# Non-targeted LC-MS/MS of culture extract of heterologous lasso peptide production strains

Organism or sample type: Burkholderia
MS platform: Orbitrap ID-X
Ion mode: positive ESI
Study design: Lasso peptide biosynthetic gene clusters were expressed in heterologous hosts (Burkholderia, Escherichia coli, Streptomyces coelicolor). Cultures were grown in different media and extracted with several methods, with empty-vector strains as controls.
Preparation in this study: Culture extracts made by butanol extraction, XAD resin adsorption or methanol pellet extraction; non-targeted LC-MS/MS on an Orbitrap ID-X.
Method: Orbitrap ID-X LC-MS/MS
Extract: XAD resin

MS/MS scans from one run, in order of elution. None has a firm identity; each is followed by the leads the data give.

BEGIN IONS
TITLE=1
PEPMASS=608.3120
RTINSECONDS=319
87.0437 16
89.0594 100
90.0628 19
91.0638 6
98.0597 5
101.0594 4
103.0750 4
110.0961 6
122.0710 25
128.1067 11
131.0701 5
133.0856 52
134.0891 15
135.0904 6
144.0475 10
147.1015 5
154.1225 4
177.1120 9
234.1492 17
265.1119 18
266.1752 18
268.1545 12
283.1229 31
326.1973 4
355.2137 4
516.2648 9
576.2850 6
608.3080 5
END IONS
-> By mass alone: 128.1067 C7H14NO+, 122.0710 C6H8N3+, 110.0961 C7H12N+, 98.0597 C5H8NO+, 89.0594 C4H9O2+, 87.0437 C4H7O2+.

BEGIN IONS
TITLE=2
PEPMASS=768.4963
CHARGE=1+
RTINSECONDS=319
87.0439 23 C4H7O2+
89.0595 100 C4H9O2+
117.0909 3
131.0703 8 C6H11O3+
133.0859 85
147.1015 3
175.0968 6 C8H15O4+
177.1123 20 C8H17O4+
221.1390 5 C10H21O5+
239.1493 2
283.1764 4
309.1917 3
327.2027 2
371.2296 2
751.4689 2
768.4971 4 C34H74NO17+ (precursor)
END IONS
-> Ion C34H74NO17+, likely [M+NH4]+ of C34H70O17; structure open. Likely class: Organooxygen compounds.
Chance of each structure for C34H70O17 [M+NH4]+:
CCC(CO)(COCCOCCOCCOCCOCCOCCOCCO)COCCOCCOCCOCCOCCOCCOCCO (in silico) (7%)
CCC(COCCOCCOCCOCCO)(COCCOCCOCCOCCOCCO)COCCOCCOCCOCCOCCO (in silico) (4%)
other (89%)

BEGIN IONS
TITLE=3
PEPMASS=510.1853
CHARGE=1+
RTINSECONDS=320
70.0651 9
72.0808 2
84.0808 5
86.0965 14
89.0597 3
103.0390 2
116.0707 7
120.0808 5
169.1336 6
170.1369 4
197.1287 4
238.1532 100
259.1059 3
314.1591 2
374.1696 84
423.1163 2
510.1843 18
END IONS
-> By mass alone: 169.1336 C9H17N2O+, 120.0808 C8H10N+, 116.0707 C5H10NO2+, 86.0965 C5H12N+, 70.0651 C4H8N+. Formula candidates: C24H29N3NaO8+ (94% of fragment height).

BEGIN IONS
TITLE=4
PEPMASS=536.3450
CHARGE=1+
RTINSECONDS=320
72.0807 8 C4H10N+
84.0807 13 C5H10N+
86.0963 20 C5H12N+
89.0596 9
98.0597 2
98.0964 11 C6H12N+
100.1121 4 C6H14N+
116.0706 29 C5H10NO2+
133.0863 5
140.1433 4 C9H18N+
141.1023 3
153.1387 2
169.1339 100 C9H17N2O+
169.1702 38 C10H21N2+
181.1344 2
197.1290 53 C10H17N2O2+
197.1653 98 C11H21N2O+
209.1294 3
215.1396 3
225.1606 99 C12H21N2O2+
294.2197 5
312.1934 28 C17H28O5+•
322.2138 44 C19H30O4+•
393.2882 21
421.2839 19
END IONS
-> Ion C27H46N5O6+, likely [M+H]+ of C27H45N5O6; structure open.

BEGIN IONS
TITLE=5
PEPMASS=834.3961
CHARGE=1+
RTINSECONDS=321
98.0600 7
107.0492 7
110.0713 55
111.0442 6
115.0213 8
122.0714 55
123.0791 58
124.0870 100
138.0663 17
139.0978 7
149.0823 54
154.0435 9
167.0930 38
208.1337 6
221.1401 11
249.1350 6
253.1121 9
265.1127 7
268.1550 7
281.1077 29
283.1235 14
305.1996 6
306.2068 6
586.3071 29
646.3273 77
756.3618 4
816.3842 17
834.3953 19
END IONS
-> Losses from the precursor: H2O to 816.3842. By mass alone: 167.0930 C7H11N4O+, 149.0823 C7H9N4+, 139.0978 C6H11N4+, 138.0663 C6H8N3O+, 124.0870 C6H10N3+, 122.0714 C6H8N3+, 111.0442 C6H7O2+, 110.0713 C5H8N3+, 107.0492 C7H7O+, 98.0600 C5H8NO+.

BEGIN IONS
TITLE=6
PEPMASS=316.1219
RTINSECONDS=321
68.0495 3
69.0335 4
85.0106 2
87.0440 4
98.0059 2
98.0600 12 C5H8NO+
99.0440 6 C5H7O2+
99.0804 11 C6H11O+
126.0371 100 C6H8NS+
126.0913 11 C7H12NO+
127.0754 3
144.0478 4 C6H10NOS+
150.0914 4 C9H12NO+
158.1176 2
178.1228 5 C11H16NO+
206.1176 4
212.0742 8 C10H14NO2S+
224.1285 4
230.0848 11 C10H16NO3S+ loss of C4H6O2
256.1544 9 C13H22NO4+ loss of COS
END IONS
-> Ion C14H22NO5S+, likely [M+H]+ of C14H21NO5S; structure open.

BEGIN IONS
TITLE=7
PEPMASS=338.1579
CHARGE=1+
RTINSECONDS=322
70.0651 7 C4H8N+
71.0491 5 C4H7O+
81.0335 5 C5H5O+
81.0698 7 C6H9+
85.0648 9 C5H9O+
98.0600 69 C5H8NO+
98.0966 4
99.0441 29 C5H7O2+
99.0804 64 C6H11O+
108.0808 5 C7H10N+
109.0647 6 C7H9O+
111.0804 10 C7H11O+
126.0913 64 C7H12NO+
127.0754 17 C7H11O2+
137.0598 4
141.0910 7 C8H13O2+
150.0914 25 C9H12NO+
158.1176 10 C8H16NO2+
164.1067 3
178.1229 36 C11H16NO+
180.0996 4 C8H15NNaO2+
206.1177 29 C12H16NO2+
224.1285 25 C12H18NO3+
238.1442 14 C13H20NO3+
246.1104 9 C12H17NNaO3+ loss of C3H8O3
256.1545 80 C13H22NO4+ loss of C2H3NaO2
278.1369 100 C13H21NNaO4+ loss of C2H4O2
338.1576 88 C15H25NNaO6+ (precursor)
END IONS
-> Ion C15H25NNaO6+, likely [M+Na]+ of C15H25NO6; structure open. Another ion of the same compound would help confirm this.

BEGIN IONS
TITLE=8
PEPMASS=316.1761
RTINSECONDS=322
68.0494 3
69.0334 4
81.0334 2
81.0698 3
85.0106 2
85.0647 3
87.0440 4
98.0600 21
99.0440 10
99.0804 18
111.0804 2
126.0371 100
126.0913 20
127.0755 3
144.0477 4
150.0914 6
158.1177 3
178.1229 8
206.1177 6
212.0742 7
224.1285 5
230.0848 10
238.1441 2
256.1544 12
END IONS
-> Ion C15H26NO6+, likely [M+H]+ of C15H25NO6; structure open. Some main peaks are unassigned, so the spectrum may be mixed.

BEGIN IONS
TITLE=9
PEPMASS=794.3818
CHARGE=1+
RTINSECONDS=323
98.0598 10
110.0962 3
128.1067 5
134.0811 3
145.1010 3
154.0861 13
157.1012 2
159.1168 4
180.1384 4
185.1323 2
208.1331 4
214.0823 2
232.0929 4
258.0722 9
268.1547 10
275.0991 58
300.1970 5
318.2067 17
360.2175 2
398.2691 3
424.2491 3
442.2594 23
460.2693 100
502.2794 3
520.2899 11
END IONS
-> By mass alone: 154.0861 C8H12NO2+, 128.1067 C7H14NO+, 98.0598 C5H8NO+.

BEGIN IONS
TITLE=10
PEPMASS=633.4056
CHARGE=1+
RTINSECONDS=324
84.0813 6
87.0446 18 C4H7O2+
89.0602 100 C4H9O2+
101.0604 5 C5H9O2+
103.0760 3
131.0712 4
133.0869 54
147.1028 5
177.1137 8
191.1294 2
END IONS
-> Tentative composition C29H61O14+. Another ion of the same compound would help confirm this.

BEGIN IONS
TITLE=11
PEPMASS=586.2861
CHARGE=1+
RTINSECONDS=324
86.0964 51 C5H12N+
98.0601 48 C5H8NO+
99.0441 8 C5H7O2+
110.0964 8 C7H12N+
126.0551 12 C6H8NO2+
128.1069 8 C7H14NO+
150.0916 6 C9H12NO+
153.0549 5 C8H9O3+
154.0863 13 C8H12NO2+
183.1496 100
195.1132 5
208.1335 12 C12H18NO2+
211.1445 67
235.1570 6
238.1443 22 C13H20NO3+
252.1599 12 C14H22NO3+
268.1552 20 C14H22NO4+
279.1718 7
308.1978 24 C18H28O4+•
326.0970 10
376.2249 33 C22H32O5+•
421.2823 10
439.1790 7
458.2552 18 C26H36NO6+
473.2766 76 C27H39NO6+•
476.2645 11 C26H38NO7+
492.2598 8 C26H38NO8+ loss of C2H6O4
494.2762 11 C26H40NO8+ loss of C2H4O4
END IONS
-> Tentative composition C28H44NO12+. A better scan would help confirm this.

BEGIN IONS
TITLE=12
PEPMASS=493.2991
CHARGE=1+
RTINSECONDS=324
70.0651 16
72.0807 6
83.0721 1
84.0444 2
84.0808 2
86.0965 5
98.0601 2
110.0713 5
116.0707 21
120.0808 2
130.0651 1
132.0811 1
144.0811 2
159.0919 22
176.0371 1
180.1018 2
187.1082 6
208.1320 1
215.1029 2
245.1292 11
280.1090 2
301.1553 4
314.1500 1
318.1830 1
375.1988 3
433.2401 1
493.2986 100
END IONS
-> By mass alone: 159.0919 C10H11N2+, 144.0811 C10H10N+, 130.0651 C9H8N+, 120.0808 C8H10N+, 116.0707 C5H10NO2+, 110.0713 C5H8N3+, 98.0601 C5H8NO+, 86.0965 C5H12N+, 84.0808 C5H10N+, 84.0444 C4H6NO+, 72.0807 C4H10N+, 70.0651 C4H8N+. Formula candidates: C20H41N6O8+ (97% of fragment height).

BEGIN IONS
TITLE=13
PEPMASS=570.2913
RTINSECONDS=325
81.0334 13 C5H5O+
86.0963 70 C5H12N+
89.0597 30 C4H9O2+
93.0698 14 C7H9+
98.0600 100 C5H8NO+
99.0440 27 C5H7O2+
107.0854 18 C8H11+
110.0964 25 C7H12N+
123.0804 13 C8H11O+
126.0910 19 C7H12NO+
128.1070 30 C7H14NO+
135.0802 16 C9H11O+
136.0762 19 C8H10NO+
150.0913 14 C9H12NO+
154.0864 44 C8H12NO2+
158.0809 17 C7H12NO3+
180.1396 15
201.1241 13
208.1335 47 C12H18NO2+
252.1603 76 C14H22NO3+
268.1556 41
304.1931 19
394.2348 17 C22H34O6+•
412.2500 75
428.2462 15
474.2513 21
492.2619 38
510.2720 87
END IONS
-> Tentative composition C28H44NO11+.

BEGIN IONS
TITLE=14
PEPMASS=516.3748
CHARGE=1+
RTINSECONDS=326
70.0651 13
72.0807 12
84.0808 17
86.0964 6
87.0440 14 C4H7O2+
89.0597 100 C4H9O2+
89.1071 3
90.0630 4
98.0601 3
101.0597 10 C5H9O2+
103.0754 16 C5H11O2+
129.1025 7
133.0861 51
134.0896 3
137.0235 5 C7H5O3+
147.1018 13 C7H15O3+
177.1130 5 C8H17O4+
191.1285 7 C9H19O4+
217.2032 8
237.0887 3
249.1703 3
301.1560 3
332.0235 4
353.2204 17
354.2219 3
397.0873 4
415.0985 8
471.3175 3
END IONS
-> Ion C24H54NO10+, likely [M+NH4]+ of C24H50O10; structure open.

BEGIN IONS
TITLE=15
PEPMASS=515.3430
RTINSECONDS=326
70.0651 7
72.0807 9
84.0807 5
86.0963 3
87.0440 12 C4H7O2+
89.0597 100 C4H9O2+
101.0596 8 C5H9O2+
103.0754 12 C5H11O2+
116.0704 3
129.0909 2
131.0708 2
133.0860 41
147.1018 9 C7H15O3+
177.1126 6 C8H17O4+
191.1285 3
225.0332 2
END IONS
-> Tentative composition C24H51O11+. Likely class: Organooxygen compounds.
